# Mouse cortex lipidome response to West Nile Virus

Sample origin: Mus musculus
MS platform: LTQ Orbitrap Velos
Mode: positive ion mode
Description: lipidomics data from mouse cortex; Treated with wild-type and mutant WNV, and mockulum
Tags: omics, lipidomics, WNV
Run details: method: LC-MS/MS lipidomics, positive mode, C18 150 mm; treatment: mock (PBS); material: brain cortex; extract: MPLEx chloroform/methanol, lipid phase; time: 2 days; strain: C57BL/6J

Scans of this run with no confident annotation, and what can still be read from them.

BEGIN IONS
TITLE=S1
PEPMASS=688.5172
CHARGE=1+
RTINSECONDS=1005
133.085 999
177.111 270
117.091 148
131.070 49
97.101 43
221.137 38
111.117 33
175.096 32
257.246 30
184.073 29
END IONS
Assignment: Main product ions: 177.111 C8H17O4+, 133.085 C6H13O3+, 131.070 C6H11O3+, 117.091 C6H13O2+. Tentatively CCCCCCCCCCCCOCCOCCOCCOCCOCCOCCOCCOCCOCCOCCOCCO or a related isomer (C34H70O12, [M+NH4]+).
Structure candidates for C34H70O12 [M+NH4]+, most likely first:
  CCCCCCCCCCCCOCCOCCOCCOCCOCCOCCOCCOCCOCCOCCOCCO (0.69)
  something else (0.31)

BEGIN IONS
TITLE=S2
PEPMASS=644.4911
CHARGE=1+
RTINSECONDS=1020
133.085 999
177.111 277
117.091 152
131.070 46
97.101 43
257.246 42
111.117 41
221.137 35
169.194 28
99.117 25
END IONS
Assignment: Fragment formulas: 177.111 C8H17O4+, 133.085 C6H13O3+, 117.091 C6H13O2+. Tentatively CCCCCCCCCCCCOCCOCCOCCOCCOCCOCCOCCOCCOCCOCCO or a related isomer (C32H66O11, [M+NH4]+). Class: Organooxygen compounds.
Structure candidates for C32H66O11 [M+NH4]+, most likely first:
  CCCCCCCCCCCCOCCOCCOCCOCCOCCOCCOCCOCCOCCOCCO (0.70)
  something else (0.30)

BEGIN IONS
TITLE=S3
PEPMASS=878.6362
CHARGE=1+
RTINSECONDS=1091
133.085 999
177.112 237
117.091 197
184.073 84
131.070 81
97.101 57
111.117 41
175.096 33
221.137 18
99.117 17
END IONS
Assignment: Peaks explained: 177.112 C8H17O4+, 133.085 C6H13O3+. Tentatively CCCCCCCCCCCCCOCCOCCOCCOCCOCCOCCOCCOCCOCCOCCOCCOCCOCCOCCOCCO or a related isomer (C43H88O16, [M+NH4]+). Class: Organooxygen compounds.
Structure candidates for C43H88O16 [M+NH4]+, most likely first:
  CCCCCCCCCCCCCOCCOCCOCCOCCOCCOCCOCCOCCOCCOCCOCCOCCOCCOCCOCCO (0.24)
  CC(C)CCCCCCCCCCOCCOCCOCCOCCOCCOCCOCCOCCOCCOCCOCCOCCOCCOCCOCCO (0.12)
  something else (0.64)

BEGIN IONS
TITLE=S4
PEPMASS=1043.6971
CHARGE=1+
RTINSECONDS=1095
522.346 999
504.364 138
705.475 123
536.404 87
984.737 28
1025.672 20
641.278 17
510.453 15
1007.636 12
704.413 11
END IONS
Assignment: Tentative composition C52H105N2O14P2+. Another ion of the same compound would help confirm this. Some main peaks are unassigned, so the spectrum may be mixed.

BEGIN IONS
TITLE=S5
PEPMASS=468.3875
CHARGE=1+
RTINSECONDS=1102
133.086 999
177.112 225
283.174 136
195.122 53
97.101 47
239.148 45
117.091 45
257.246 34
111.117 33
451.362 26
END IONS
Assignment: Fragment formulas: 283.174 C12H27O7+, 195.122 C8H19O5+, 97.101 C7H13+. Tentatively Hexaethylene glycol monododecyl ether, CCCCCCCCCCCCOCCOCCOCCOCCOCCOCCO or a related isomer (C24H50O7, [M+NH4]+).
Structure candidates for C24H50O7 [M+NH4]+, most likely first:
  Hexaethylene glycol monododecyl ether, CCCCCCCCCCCCOCCOCCOCCOCCOCCOCCO (0.34)
  something else (0.66)

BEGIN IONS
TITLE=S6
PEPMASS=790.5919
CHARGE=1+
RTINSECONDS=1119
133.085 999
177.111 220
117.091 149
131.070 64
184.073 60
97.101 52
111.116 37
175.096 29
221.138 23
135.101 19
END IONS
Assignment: Low-mass fragments fit 133.085 C6H13O3+, 131.070 C6H11O3+, 117.091 C6H13O2+, 97.101 C7H13+. Often a marker: 133.085 (polyethylene glycol unit); isomers are possible.

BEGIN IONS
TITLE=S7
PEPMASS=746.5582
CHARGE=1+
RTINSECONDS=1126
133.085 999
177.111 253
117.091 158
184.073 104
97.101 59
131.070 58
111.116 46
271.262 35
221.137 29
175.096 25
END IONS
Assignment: Fragment formulas: 177.111 C8H17O4+, 133.085 C6H13O3+, 117.091 C6H13O2+, 97.101 C7H13+. Tentatively CCCCCCCCCCCCCOCCOCCOCCOCCOCCOCCOCCOCCOCCOCCOCCOCCO or a related isomer (C37H76O13, [M+NH4]+).
Structure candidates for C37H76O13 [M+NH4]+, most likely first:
  CCCCCCCCCCCCCOCCOCCOCCOCCOCCOCCOCCOCCOCCOCCOCCOCCO (0.35)
  CC(C)CCCCCCCCCCOCCOCCOCCOCCOCCOCCOCCOCCOCCOCCOCCOCCO (0.06)
  something else (0.59)

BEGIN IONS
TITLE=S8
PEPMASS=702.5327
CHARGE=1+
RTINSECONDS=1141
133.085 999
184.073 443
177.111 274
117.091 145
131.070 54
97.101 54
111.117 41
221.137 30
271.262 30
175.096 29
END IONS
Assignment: Low-mass fragments fit 133.085 C6H13O3+, 131.070 C6H11O3+, 117.091 C6H13O2+, 97.101 C7H13+. Often a marker: 133.085 (polyethylene glycol unit); isomers are possible.

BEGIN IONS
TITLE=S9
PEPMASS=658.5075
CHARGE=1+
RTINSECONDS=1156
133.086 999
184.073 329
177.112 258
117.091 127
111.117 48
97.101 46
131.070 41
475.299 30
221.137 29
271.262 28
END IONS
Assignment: Low-mass fragments fit 133.086 C6H13O3+, 117.091 C6H13O2+. Often a marker: 133.086 (polyethylene glycol unit); isomers are possible.

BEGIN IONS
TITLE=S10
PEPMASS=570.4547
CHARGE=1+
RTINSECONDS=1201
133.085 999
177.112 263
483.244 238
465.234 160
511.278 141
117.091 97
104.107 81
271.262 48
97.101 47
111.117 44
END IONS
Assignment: Peaks explained: 271.262 C17H35O2+, 177.112 C8H17O4+, 133.085 C6H13O3+, 117.091 C6H13O2+. Likely formula C29H60O9 ([M+NH4]+, ion C29H64NO9+).
Structure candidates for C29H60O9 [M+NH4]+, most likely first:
  CCCCCCCCCCCCCOCCOCCOCCOCCOCCOCCOCCOCCO (0.43)
  CCCCCCCCCCCC(C)OCCOCCOCCOCCOCCOCCOCCOCCO (0.15)
  CC(C)CCCCCCCCCCOCCOCCOCCOCCOCCOCCOCCOCCO (0.05)
  something else (0.37)

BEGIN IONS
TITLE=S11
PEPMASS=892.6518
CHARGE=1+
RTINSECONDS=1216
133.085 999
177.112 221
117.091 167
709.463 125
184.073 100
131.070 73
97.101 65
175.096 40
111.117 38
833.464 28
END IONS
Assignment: Peaks explained: 177.112 C8H17O4+, 133.085 C6H13O3+, 131.070 C6H11O3+, 117.091 C6H13O2+. Tentatively CCCCCCCCCCCCCCOCCOCCOCCOCCOCCOCCOCCOCCOCCOCCOCCOCCOCCOCCOCCO or a related isomer (C44H90O16, [M+NH4]+).
Structure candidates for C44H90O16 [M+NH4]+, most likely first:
  CCCCCCCCCCCCCCOCCOCCOCCOCCOCCOCCOCCOCCOCCOCCOCCOCCOCCOCCOCCO (0.36)
  something else (0.64)

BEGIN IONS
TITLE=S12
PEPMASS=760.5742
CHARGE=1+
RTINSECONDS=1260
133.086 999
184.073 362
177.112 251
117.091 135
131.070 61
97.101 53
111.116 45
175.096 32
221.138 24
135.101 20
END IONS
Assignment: Low-mass fragments fit 133.086 C6H13O3+, 117.091 C6H13O2+, 97.101 C7H13+. Often a marker: 133.086 (polyethylene glycol unit); isomers are possible.

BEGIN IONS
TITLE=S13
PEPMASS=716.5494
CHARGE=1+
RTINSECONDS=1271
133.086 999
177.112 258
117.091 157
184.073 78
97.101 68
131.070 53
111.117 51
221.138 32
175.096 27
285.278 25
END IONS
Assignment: Fragments: 177.112 C8H17O4+, 133.086 C6H13O3+. Tentatively CCCCCCCCCCCCCCOCCOCCOCCOCCOCCOCCOCCOCCOCCOCCOCCO or a related isomer (C36H74O12, [M+NH4]+).
Structure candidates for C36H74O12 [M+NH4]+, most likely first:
  CCCCCCCCCCCCCCOCCOCCOCCOCCOCCOCCOCCOCCOCCOCCOCCO (0.52)
  something else (0.48)

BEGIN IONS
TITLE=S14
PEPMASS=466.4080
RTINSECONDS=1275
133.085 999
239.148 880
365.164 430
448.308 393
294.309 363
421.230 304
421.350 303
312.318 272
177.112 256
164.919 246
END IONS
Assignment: Tentative composition C25H56NO6+. This spectrum alone may not be enough to confirm it.
Structure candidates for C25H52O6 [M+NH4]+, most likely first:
  CCCCCCCCCCCCCCCOCCOCCOCCOCCOCCO (0.29)
  something else (0.71)

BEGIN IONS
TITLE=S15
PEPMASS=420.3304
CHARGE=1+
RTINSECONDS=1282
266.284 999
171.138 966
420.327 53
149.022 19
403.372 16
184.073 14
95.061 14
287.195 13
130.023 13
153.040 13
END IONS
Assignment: Tentative composition C22H46NO6+.

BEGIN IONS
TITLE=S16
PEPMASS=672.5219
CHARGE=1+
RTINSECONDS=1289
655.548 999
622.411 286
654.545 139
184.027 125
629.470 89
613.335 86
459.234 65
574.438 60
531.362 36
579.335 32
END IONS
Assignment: Composition C34H74NO11+; not identified further. A better scan would help confirm this. Some main peaks are unassigned, so the spectrum may be mixed.

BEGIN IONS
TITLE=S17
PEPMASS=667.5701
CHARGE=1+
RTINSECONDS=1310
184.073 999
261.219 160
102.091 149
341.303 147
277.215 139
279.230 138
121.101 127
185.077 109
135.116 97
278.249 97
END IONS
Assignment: Low-mass fragments fit 135.116 C10H15+, 121.101 C9H13+.

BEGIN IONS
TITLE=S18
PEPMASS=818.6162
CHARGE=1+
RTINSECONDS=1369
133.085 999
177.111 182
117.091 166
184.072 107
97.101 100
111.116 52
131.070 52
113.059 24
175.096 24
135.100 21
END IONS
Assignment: Main product ions: 177.111 C8H17O4+, 133.085 C6H13O3+, 131.070 C6H11O3+, 117.091 C6H13O2+, 111.116 C8H15+, 97.101 C7H13+. Likely formula C41H84O14 ([M+NH4]+, ion C41H88NO14+). Class: Organooxygen compounds.
Structure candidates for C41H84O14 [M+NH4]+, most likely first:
  CCCCCCCCCCCCCCCOCCOCCOCCOCCOCCOCCOCCOCCOCCOCCOCCOCCOCCO (0.43)
  something else (0.57)

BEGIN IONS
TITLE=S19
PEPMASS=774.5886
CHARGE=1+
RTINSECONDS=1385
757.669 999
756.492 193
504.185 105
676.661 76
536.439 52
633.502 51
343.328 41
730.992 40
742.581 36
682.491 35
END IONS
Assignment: Composition C39H84NO13+; not identified further. A better scan would help confirm this. Some main peaks are unassigned, so the spectrum may be mixed.

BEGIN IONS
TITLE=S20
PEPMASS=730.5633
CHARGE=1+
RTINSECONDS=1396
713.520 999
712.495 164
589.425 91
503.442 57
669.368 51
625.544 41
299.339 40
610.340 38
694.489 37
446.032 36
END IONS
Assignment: Composition C37H80NO12+; not identified further. A better scan would help confirm this. Some main peaks are unassigned, so the spectrum may be mixed.

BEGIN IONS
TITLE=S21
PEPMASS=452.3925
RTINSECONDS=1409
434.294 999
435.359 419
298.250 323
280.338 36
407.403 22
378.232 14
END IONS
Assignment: Tentative composition C24H54NO6+. A better scan would help confirm this. Some main peaks are unassigned, so the spectrum may be mixed.

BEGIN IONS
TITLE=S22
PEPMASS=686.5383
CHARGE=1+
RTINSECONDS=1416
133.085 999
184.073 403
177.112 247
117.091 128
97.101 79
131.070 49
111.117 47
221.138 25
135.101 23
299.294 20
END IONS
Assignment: Low-mass fragments fit 133.085 C6H13O3+, 117.091 C6H13O2+, 97.101 C7H13+. Often a marker: 133.085 (polyethylene glycol unit); isomers are possible.

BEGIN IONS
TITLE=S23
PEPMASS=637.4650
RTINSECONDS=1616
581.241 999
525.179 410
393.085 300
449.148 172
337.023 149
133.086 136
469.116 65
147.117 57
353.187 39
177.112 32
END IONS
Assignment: Low-mass fragments fit 147.117 C11H15+, 133.086 C6H13O3+.

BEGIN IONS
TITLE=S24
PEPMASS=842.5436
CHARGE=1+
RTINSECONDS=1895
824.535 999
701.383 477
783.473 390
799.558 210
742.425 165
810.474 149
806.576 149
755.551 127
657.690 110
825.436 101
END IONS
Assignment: Mass differences fit H2O to 824.535, C3H9N to 783.473.

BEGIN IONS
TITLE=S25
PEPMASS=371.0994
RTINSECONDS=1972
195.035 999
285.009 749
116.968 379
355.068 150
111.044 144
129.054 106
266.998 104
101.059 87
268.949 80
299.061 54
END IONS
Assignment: Likely siloxane background ion. A better scan would help confirm this.

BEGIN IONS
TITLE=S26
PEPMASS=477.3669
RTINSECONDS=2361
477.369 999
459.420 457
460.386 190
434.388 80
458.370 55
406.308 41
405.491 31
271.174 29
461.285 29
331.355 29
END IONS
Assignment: Tentative composition C28H49N2O4+. Another ion of the same compound would help confirm this.

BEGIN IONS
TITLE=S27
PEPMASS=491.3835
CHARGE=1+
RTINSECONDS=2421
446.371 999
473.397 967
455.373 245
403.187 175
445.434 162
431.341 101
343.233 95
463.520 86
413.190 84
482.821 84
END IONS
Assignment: Tentative composition C29H51N2O4+. A better scan would help confirm this. Some main peaks are unassigned, so the spectrum may be mixed.

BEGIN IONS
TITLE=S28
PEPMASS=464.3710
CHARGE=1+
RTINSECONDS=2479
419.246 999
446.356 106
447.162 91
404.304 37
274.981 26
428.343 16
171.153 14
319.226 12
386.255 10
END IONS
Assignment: Tentative composition C28H50NO4+. A better scan would help confirm this. Some main peaks are unassigned, so the spectrum may be mixed.

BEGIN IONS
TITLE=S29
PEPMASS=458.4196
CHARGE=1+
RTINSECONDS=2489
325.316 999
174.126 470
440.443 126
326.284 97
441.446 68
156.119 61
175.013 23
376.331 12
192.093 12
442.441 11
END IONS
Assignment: Composition C27H56NO4+; not identified further. A better scan would help confirm this.

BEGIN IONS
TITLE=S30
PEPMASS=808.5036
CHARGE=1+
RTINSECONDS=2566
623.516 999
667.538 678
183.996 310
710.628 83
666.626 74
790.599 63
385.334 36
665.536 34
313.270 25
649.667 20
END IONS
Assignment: Tentative composition C44H75NO10P+. A better scan would help confirm this.
